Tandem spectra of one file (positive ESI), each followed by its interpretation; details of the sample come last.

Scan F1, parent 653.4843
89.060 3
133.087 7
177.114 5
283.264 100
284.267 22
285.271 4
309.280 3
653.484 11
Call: Best ion formula, uncertain: C34H69O11+. A better scan would help confirm this. Eluted at 440 s.

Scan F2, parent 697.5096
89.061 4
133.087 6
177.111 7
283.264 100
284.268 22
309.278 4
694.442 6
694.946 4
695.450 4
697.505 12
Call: Best ion formula, uncertain: C36H73O12+. This ion alone may not settle the call. Estimated probability 0.80. Eluted at 440 s.
Annotated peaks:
  697.505: precursor
  283.264: C18H35O2+
  177.111: C8H17O4+

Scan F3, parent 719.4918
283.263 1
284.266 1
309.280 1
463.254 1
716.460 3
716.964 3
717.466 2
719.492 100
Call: Best ion formula, uncertain: C36H72NaO12+. Eluted at 441 s.

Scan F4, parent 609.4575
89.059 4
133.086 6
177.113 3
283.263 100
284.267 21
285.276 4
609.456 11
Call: [M+H]+ of C32H64O10; probably CCCCCCCCCCCCCCCC(=O)OCCOCCOCCOCCOCCOCCOCCOCCO or a near isomer. Class: Fatty Acyls. Estimated probability 0.73. Eluted at 443 s.
Annotated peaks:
  609.456: precursor
  283.263: C18H35O2+
Ranked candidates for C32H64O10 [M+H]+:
  0.73 CCCCCCCCCCCCCCCC(=O)OCCOCCOCCOCCOCCOCCOCCOCCO
  0.27 none of these

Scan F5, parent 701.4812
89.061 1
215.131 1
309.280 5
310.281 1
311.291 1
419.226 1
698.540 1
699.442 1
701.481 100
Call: Best ion formula, uncertain: C36H70NaO11+. A better scan would help confirm this. Estimated probability 0.86. Eluted at 446 s.
Annotated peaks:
  701.481: precursor
  419.226: C20H35O9+
  309.280: C20H37O2+
Ranked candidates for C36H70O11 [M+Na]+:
  0.31 CCCCCCCCC=CCCCCCCCC(=O)OCCOCCOCCOCCOCCOCCOCCOCCOCCO
  0.69 none of these

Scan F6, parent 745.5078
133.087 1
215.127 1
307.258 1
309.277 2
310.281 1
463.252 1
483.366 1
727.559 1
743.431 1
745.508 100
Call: Best ion formula, uncertain: C38H74NaO12+. Eluted at 447 s.

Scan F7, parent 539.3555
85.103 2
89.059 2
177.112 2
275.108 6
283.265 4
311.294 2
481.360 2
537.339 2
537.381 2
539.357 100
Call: Best ion formula, uncertain: C28H52NaO8+. Eluted at 449 s.

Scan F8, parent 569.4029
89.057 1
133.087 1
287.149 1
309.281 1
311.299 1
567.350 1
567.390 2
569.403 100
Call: Best ion formula, uncertain: C30H58NaO8+. A better scan would help confirm this. Eluted at 449 s.

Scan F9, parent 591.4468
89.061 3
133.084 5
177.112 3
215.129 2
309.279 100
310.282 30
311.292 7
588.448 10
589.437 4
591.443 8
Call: Ion C32H63O9+, likely [M+H]+ of C32H62O9; structure open. Class: Fatty Acyls. Estimated probability 0.83. Eluted at 449 s.
Annotated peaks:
  591.443: precursor
  309.279: C20H37O2+
Ranked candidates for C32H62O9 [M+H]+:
  0.18 CCCCCCCCC=CCCCCCCCC(=O)OCCOCCOCCOCCOCCOCCOCCO (in silico)
  0.82 none of these

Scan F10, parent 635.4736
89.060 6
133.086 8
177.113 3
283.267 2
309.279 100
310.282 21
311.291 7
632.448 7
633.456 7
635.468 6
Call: [M+H]+ of C34H66O10; a weak lead is CCCCCCCCC=CCCCCCCCC(=O)OCCOCCOCCOCCOCCOCCOCCOCCO or something close to it. Class: Fatty Acyls. Estimated probability 0.63. Eluted at 450 s.
Annotated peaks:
  635.468: precursor
  309.279: C20H37O2+
Ranked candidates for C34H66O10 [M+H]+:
  0.63 CCCCCCCCC=CCCCCCCCC(=O)OCCOCCOCCOCCOCCOCCOCCOCCO
  0.37 none of these

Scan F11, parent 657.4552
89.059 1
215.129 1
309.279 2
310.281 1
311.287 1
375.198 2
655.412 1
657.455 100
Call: [M+Na]+ of C34H66O10; a weak lead is CCCCCCCCC=CCCCCCCCC(=O)OCCOCCOCCOCCOCCOCCOCCOCCO or something close to it. Estimated probability 0.64. Eluted at 450 s.
Annotated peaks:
  657.455: precursor
  375.198: C16H32NaO8+
  309.279: C20H37O2+
Ranked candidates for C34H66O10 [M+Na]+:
  0.64 CCCCCCCCC=CCCCCCCCC(=O)OCCOCCOCCOCCOCCOCCOCCOCCO
  0.36 none of these

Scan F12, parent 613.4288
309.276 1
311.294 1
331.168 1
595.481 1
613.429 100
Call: Ion C32H62NaO9+, likely [M+Na]+ of C32H62O9; structure open. Class: Fatty Acyls. A better scan would help confirm this. Estimated probability 0.88. Eluted at 451 s.
Annotated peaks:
  613.429: precursor
  311.294: C20H39O2+
  309.276: C18H38NaO2+
Ranked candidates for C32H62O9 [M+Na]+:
  0.13 CCCCCCCCC=CCCCCCCCC(=O)OCCOCCOCCOCCOCCOCCOCCO (in silico)
  0.87 none of these

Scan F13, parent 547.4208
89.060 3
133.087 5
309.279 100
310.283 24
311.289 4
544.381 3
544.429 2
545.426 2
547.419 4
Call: [M+H]+ of C30H58O8; a weak lead is CCCCCCCCC=CCCCCCCCC(=O)OCCOCCOCCOCCOCCOCCO or something close to it. Class: Fatty Acyls. Estimated probability 0.54. Eluted at 451 s.
Annotated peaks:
  547.419: precursor
  309.279: C20H37O2+
Ranked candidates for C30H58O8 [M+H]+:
  0.54 CCCCCCCCC=CCCCCCCCC(=O)OCCOCCOCCOCCOCCOCCO
  0.46 none of these

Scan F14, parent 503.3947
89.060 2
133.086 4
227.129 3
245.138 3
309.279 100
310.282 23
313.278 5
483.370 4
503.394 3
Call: Ion C28H55O7+, likely [M+H]+ of C28H54O7; structure open. Class: Fatty Acyls. Estimated probability 0.84. Eluted at 452 s.
Annotated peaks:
  503.394: precursor
  309.279: C20H37O2+

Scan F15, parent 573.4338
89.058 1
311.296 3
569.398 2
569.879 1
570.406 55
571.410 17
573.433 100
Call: Best ion formula, uncertain: C32H61O8+. A better scan would help confirm this. Eluted at 454 s.

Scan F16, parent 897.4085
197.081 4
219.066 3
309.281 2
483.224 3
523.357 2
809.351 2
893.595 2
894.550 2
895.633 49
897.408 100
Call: Ion C42H66NaO19+, likely [M+Na]+ of C42H66O19; structure open. Eluted at 456 s.

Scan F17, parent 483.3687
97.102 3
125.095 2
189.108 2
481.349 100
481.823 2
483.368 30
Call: Best ion formula, uncertain: C28H51O6+. A better scan would help confirm this. Eluted at 456 s.

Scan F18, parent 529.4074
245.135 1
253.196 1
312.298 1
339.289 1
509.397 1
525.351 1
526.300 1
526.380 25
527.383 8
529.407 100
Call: Best ion formula, uncertain: C28H58NaO7+. This ion alone may not settle the call. Eluted at 457 s.

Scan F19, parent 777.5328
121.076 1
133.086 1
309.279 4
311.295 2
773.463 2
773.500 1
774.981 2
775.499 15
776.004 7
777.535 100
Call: Small ions: 121.076 C7H9N2+. Eluted at 458 s.

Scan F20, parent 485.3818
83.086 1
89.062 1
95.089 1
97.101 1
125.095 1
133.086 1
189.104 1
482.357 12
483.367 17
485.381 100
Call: Best ion formula, uncertain: C26H54NaO6+. A better scan would help confirm this. Eluted at 459 s.

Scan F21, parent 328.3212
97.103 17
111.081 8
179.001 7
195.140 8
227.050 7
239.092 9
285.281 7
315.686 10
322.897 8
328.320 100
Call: Best ion formula, uncertain: C20H42NO2+. Eluted at 461 s.

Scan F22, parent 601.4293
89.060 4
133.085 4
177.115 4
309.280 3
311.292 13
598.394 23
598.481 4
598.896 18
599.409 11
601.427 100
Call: Small ions: 89.060 C4H9O2+. Eluted at 462 s.

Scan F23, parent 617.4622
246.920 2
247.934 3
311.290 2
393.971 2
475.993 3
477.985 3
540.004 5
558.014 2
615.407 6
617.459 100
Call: Best ion formula, uncertain: C32H66NaO9+. This ion alone may not settle the call. Eluted at 462 s.

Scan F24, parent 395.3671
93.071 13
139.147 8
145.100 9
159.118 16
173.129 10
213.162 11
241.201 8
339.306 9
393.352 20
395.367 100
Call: Best ion formula, uncertain: C29H47+. Eluted at 463 s.

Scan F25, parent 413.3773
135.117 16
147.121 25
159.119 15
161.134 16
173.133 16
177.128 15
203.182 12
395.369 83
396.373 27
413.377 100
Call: Composition C29H49O+; not identified further. Eluted at 465 s.

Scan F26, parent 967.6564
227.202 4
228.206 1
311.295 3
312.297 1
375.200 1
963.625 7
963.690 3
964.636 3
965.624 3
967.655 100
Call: Best ion formula, uncertain: C48H96NaO17+. This ion alone may not settle the call. Eluted at 466 s.

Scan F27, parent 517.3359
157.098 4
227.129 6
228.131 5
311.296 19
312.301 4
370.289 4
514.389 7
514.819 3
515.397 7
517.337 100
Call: Best ion formula, uncertain: C27H49O9+. A better scan would help confirm this. Eluted at 466 s.

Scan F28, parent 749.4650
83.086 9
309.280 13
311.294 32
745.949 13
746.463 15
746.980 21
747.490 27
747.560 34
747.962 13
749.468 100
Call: Small ions: 83.086 C6H11+. Eluted at 466 s.

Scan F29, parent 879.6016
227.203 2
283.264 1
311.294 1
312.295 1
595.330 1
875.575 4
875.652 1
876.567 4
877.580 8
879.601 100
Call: Best ion formula, uncertain: C44H88NaO15+. This ion alone may not settle the call. Eluted at 467 s.

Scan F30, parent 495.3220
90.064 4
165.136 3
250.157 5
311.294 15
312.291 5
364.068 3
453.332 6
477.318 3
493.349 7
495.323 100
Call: Not annotated. Eluted at 468 s.
